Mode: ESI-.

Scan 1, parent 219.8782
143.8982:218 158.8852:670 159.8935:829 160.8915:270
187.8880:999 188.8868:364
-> Likely inorganic or metal-containing ion. Estimated probability 0.80. It comes off at 11.3 min. Energy setting: 21.5.

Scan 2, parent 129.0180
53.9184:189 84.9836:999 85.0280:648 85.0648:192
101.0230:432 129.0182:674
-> Likely inorganic or metal-containing ion. This scan alone may not settle the call. Estimated probability 0.78. The spectrum may be mixed. It comes off at 11.3 min. Energy setting: 21.5.

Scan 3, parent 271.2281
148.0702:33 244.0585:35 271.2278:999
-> Tentative composition C16H31O3-. This scan alone may not settle the call. It comes off at 11.2 min. Energy setting: 21.5.

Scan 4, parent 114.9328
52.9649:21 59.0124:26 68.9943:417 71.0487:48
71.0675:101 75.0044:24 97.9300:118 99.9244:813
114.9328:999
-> Likely inorganic or metal-containing ion. This scan alone may not settle the call. Estimated probability 0.78. It comes off at 11.2 min. Energy setting: 21.5.

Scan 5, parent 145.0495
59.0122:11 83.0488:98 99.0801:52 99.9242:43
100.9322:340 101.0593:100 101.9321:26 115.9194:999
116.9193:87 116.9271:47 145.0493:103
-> Likely inorganic or metal-containing ion. Estimated probability 0.80. The spectrum may be mixed. It comes off at 11.2 min. Energy setting: 21.5.

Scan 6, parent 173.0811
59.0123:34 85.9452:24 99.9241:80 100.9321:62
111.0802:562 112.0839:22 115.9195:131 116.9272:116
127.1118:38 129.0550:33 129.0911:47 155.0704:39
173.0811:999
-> Likely inorganic or metal-containing ion. This scan alone may not settle the call. Estimated probability 0.78. It comes off at 11.2 min. Energy setting: 21.5.

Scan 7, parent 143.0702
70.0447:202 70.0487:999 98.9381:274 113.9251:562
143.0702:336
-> Likely inorganic or metal-containing ion. This scan alone may not settle the call. Estimated probability 0.78. The spectrum may be mixed. It comes off at 11.3 min. Energy setting: 21.5.

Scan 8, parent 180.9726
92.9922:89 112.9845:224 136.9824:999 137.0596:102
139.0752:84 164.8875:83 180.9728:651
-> Likely inorganic or metal-containing ion. Estimated probability 0.80. It comes off at 11.2 min. Energy setting: 21.5.

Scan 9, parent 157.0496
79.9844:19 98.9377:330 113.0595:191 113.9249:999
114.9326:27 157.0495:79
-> Likely inorganic or metal-containing ion. Estimated probability 0.80. The spectrum may be mixed. It comes off at 11.2 min. Energy setting: 21.5.

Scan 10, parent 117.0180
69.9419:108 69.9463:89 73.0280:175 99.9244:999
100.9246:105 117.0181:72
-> Likely inorganic or metal-containing ion. Estimated probability 0.80. The spectrum may be mixed. It comes off at 11.3 min. Energy setting: 21.5.

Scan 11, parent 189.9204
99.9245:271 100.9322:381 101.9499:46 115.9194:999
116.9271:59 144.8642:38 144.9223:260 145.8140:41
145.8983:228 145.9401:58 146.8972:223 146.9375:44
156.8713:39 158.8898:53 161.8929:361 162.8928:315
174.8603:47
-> Likely inorganic or metal-containing ion. Estimated probability 0.80. It comes off at 11.2 min. Energy setting: 21.5.

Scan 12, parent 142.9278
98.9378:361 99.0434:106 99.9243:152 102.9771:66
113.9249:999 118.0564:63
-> Likely inorganic or metal-containing ion. Estimated probability 0.80. It comes off at 11.2 min. Energy setting: 21.5.

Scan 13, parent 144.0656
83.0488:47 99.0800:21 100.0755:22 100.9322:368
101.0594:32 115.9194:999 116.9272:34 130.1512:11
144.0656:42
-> Likely inorganic or metal-containing ion. Estimated probability 0.80. It comes off at 11.2 min. Energy setting: 21.5.

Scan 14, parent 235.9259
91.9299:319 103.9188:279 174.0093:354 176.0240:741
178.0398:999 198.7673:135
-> Likely inorganic or metal-containing ion. This scan alone may not settle the call. Estimated probability 0.78. The spectrum may be mixed. It comes off at 11.3 min. Energy setting: 21.5.

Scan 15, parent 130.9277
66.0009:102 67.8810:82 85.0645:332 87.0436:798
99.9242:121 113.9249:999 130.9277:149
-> Likely inorganic or metal-containing ion. Estimated probability 0.80. The spectrum may be mixed. It comes off at 11.2 min. Energy setting: 21.5.

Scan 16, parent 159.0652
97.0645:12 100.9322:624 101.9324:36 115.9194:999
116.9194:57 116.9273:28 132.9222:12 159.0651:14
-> Likely inorganic or metal-containing ion. Estimated probability 0.80. The spectrum may be mixed. It comes off at 11.2 min. Energy setting: 21.5.

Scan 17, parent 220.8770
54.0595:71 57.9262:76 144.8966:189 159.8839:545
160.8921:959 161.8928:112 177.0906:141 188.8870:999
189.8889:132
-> Likely inorganic or metal-containing ion. Estimated probability 0.80. It comes off at 11.3 min. Energy setting: 21.5.

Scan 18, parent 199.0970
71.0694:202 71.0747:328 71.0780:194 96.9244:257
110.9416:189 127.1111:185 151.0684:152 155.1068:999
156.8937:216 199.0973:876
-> Tentative composition C10H15O4-. This scan alone may not settle the call. It comes off at 11.3 min. Energy setting: 21.5.

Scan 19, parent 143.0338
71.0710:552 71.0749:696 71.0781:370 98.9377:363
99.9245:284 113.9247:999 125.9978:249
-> Likely inorganic or metal-containing ion. This scan alone may not settle the call. Estimated probability 0.78. The spectrum may be mixed. It comes off at 11.3 min. Energy setting: 21.5.

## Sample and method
Species: Solanum lycopersicum
Instrument: Thermo Q Exactive Plus Orbitrap
Method: C30 reversed phase, negative mode
Material: roots
Treatment: control (no waterlogging)
Extract: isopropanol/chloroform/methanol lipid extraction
Strain: Moneymaker
Run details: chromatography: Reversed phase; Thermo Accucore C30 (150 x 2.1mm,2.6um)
Title: Hypoxia-driven dynamics of tomato root lipidome
